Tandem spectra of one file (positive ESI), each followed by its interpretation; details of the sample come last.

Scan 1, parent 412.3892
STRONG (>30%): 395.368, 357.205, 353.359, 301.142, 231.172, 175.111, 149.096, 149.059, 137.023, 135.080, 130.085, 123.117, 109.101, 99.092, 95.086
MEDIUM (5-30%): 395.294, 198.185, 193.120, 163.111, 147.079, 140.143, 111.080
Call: Fragments with one fitting formula: 140.143 C9H18N+, 123.117 C9H15+, 109.101 C8H13+, 99.092 C5H11N2+, 95.086 C7H11+. It comes off at 1500 s.

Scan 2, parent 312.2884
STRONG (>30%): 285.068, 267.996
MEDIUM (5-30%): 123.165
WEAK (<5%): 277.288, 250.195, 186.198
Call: Ion formula probably C19H38NO2+. Some main peaks are unassigned, so the spectrum may be mixed. It comes off at 1548 s.

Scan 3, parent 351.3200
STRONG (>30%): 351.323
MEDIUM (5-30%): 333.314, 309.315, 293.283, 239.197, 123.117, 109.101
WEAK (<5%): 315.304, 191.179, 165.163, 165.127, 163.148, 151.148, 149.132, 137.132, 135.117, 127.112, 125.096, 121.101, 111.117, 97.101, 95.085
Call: Fragments with one fitting formula: 151.148 C11H19+, 149.132 C11H17+, 137.132 C10H17+, 135.117 C10H15+, 123.117 C9H15+, 121.101 C9H13+, 111.117 C8H15+, 109.101 C8H13+, 97.101 C7H13+, 95.085 C7H11+. It comes off at 1533 s.

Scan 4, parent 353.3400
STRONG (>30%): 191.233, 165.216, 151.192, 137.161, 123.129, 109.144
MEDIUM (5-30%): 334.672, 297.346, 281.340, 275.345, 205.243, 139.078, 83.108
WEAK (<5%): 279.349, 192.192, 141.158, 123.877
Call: Composition C23H45O2+; not identified further. A better scan would help confirm this. Some main peaks are unassigned, so the spectrum may be mixed. It comes off at 1536 s.

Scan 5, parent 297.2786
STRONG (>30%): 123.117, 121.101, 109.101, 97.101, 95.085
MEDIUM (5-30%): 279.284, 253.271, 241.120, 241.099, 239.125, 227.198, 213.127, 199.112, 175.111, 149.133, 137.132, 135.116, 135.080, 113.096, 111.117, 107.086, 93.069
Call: Ion C19H37O2+, likely [M+H]+ of C19H36O2; structure open. Estimated probability 0.80. It comes off at 1506 s.
Fragment ions: 149.133: C11H17+; 137.132: C10H17+; 135.116: C10H15+; 123.117: C9H15+; 121.101: C9H13+; 113.096: C7H13O+; 111.117: C8H15+; 109.101: C8H13+; 107.086: C8H11+; 97.101: C7H13+; 95.085: C7H11+; 93.069: C7H9+

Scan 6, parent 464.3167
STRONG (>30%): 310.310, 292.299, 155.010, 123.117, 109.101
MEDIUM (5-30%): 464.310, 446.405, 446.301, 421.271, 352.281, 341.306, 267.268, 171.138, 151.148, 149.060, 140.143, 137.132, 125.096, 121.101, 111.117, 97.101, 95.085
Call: Fragments with one fitting formula: 171.138 C10H19O2+, 151.148 C11H19+, 140.143 C9H18N+, 137.132 C10H17+, 123.117 C9H15+, 121.101 C9H13+, 111.117 C8H15+, 109.101 C8H13+, 97.101 C7H13+, 95.085 C7H11+. It comes off at 1518 s.

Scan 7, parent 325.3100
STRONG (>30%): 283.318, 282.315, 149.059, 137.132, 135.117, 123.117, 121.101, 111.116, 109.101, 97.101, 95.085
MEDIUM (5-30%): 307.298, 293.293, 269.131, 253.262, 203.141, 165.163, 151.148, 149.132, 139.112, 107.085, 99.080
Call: Ion C21H41O2+, likely [M+H]+ of C21H40O2; structure open. Estimated probability 0.85. It comes off at 1493 s.
Fragment ions: 307.298: C21H39O+ (H2O lost); 165.163: C12H21+; 151.148: C11H19+; 149.132: C11H17+; 139.112: C9H15O+; 137.132: C10H17+; 135.117: C10H15+; 123.117: C9H15+; 121.101: C9H13+; 111.116: C8H15+; 109.101: C8H13+; 107.085: C8H11+; 99.080: C6H11O+; 97.101: C7H13+; 95.085: C7H11+

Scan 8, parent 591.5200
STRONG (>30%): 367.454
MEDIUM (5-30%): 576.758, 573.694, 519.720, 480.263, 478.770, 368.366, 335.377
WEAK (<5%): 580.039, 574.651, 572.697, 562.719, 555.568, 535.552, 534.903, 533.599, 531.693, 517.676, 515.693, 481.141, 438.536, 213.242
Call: Reads as inorganic or metal-containing ion. Estimated probability 0.65. It comes off at 1547 s.

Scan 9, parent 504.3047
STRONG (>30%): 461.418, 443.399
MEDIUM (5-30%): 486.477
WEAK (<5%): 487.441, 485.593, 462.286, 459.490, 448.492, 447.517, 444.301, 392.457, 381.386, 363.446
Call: Composition C23H48NNaO7P+; not identified further. A better scan would help confirm this. Some main peaks are unassigned, so the spectrum may be mixed. It comes off at 1509 s.

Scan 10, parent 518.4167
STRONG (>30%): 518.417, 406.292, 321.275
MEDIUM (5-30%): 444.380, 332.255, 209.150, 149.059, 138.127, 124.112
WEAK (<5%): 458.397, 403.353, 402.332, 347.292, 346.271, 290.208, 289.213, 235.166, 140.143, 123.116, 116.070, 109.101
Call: Fragments with one fitting formula: 138.127 C9H16N+, 124.112 C8H14N+. It comes off at 1529 s.

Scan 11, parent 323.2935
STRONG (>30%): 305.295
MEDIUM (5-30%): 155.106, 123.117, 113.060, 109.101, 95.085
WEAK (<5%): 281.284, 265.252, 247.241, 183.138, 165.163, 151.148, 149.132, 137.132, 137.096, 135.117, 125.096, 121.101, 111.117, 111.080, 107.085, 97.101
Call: Ion formula probably C21H39O2+. A better scan would help confirm this. Some main peaks are unassigned, so the spectrum may be mixed. It comes off at 1535 s.

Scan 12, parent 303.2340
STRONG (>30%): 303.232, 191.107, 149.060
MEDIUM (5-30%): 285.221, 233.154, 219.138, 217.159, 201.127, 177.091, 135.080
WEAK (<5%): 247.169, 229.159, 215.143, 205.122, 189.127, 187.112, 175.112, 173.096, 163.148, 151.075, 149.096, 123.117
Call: Fragments with one fitting formula: 149.096 C10H13O+. It comes off at 1520 s.

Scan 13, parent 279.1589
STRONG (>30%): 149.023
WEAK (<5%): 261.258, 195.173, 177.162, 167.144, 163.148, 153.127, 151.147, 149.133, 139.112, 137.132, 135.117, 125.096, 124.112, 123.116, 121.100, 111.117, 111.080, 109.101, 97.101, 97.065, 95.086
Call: Ion C16H23O4+, likely [M+H]+ of C16H22O4; structure open. Estimated probability 0.95. It comes off at 1528 s.
Ranked candidates for C16H22O4 [M+H]+: 0.30 Dibutyl phthalate, CCCCOC(=O)c1ccccc1C(=O)OCCCC; 0.07 Diisobutyl phthalate, CC(C)COC(=O)c1ccccc1C(=O)OCC(C)C; 0.05 MEHP, CCCCC(CC)COC(=O)c1ccccc1C(=O)O; 0.58 other
Fragment ions: 149.023: C8H5O3+; 109.101: C8H13+

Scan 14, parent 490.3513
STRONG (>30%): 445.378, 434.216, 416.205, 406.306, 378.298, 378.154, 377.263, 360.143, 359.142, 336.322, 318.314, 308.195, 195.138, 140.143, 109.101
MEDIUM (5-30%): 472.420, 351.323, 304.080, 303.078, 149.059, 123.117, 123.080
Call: Fragments with one fitting formula: 140.143 C9H18N+, 123.117 C9H15+, 109.101 C8H13+. It comes off at 1497 s.

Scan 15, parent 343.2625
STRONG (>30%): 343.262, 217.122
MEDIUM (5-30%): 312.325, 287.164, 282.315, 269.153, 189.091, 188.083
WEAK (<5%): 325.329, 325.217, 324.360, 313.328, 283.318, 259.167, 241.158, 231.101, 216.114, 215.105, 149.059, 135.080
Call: Formula candidates: C23H35O2+ (score 0.41, explains 55%). It comes off at 1531 s.

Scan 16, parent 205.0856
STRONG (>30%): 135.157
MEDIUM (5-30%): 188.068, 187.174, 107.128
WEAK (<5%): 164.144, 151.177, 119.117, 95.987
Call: Composition C12H13O3+; not identified further. A better scan would help confirm this. Some main peaks are unassigned, so the spectrum may be mixed. It comes off at 1503 s.

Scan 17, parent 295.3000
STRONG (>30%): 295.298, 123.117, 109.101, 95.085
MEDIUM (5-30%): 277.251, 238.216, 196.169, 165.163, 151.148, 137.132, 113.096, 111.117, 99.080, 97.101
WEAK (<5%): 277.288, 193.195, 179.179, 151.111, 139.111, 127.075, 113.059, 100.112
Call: Ion formula probably C20H39O+. Estimated probability 0.90. It comes off at 1511 s.
Fragment ions: 295.298: C20H39O+ (precursor); 277.288: C20H37+ (H2O lost); 193.195: C14H25+; 179.179: C13H23+; 165.163: C12H21+; 151.148: C11H19+; 139.111: C9H15O+; 137.132: C10H17+; 123.117: C9H15+; 113.096: C7H13O+; 111.117: C8H15+; 109.101: C8H13+; 99.080: C6H11O+; 97.101: C7H13+; 95.085: C7H11+

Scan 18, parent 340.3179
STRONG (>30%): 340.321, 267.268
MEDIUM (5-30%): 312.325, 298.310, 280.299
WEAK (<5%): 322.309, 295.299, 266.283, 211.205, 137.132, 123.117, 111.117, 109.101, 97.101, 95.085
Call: Ion C21H42NO2+, likely [M+H]+ of C21H41NO2; structure open. Estimated probability 0.86. It comes off at 1542 s.
Fragment ions: 340.321: C21H42NO2+ (precursor); 312.325: C20H42NO+ (CO lost); 298.310: C19H40NO+ (C2H2O lost); 280.299: C19H38N+ (C2H4O2 lost); 267.268: C18H35O+ (C3H7NO lost); 95.085: C7H11+

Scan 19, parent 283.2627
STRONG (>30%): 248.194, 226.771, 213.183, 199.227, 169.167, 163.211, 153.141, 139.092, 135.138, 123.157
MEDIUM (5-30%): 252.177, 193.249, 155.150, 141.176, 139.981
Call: Composition C18H35O2+; not identified further. A better scan would help confirm this. Some main peaks are unassigned, so the spectrum may be mixed. It comes off at 1509 s.

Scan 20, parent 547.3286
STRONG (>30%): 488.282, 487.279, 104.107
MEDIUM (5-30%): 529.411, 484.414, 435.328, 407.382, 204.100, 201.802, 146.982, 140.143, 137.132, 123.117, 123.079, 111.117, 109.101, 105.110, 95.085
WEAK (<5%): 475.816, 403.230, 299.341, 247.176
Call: Fragments with one fitting formula: 140.143 C9H18N+, 137.132 C10H17+, 123.117 C9H15+, 111.117 C8H15+, 109.101 C8H13+, 104.107 C5H14NO+, 95.085 C7H11+. Often a marker: 104.107 (choline); isomers are possible. It comes off at 1540 s.

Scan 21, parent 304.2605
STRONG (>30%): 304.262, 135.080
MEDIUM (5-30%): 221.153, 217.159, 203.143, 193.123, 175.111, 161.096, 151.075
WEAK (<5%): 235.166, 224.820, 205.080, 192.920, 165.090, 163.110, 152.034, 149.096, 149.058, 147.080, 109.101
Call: Ion formula probably C18H35NNaO+. Another ion of the same compound would help confirm this. It comes off at 1546 s.

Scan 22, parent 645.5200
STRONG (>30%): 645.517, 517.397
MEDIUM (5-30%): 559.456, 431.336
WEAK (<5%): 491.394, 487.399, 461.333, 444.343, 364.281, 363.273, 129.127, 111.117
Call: Reads as inorganic or metal-containing ion. A better scan would help confirm this. Estimated probability 0.78. It comes off at 1495 s.

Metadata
Species: Homo sapiens
MS platform: LTQ Orbitrap Velos
Sample: treatment: mock infection; time: 12 h; method: lipidomics LC-MS/MS positive mode, HSS T3 column, LTQ Orbitrap Velos; material: primary human airway epithelial cells
Title: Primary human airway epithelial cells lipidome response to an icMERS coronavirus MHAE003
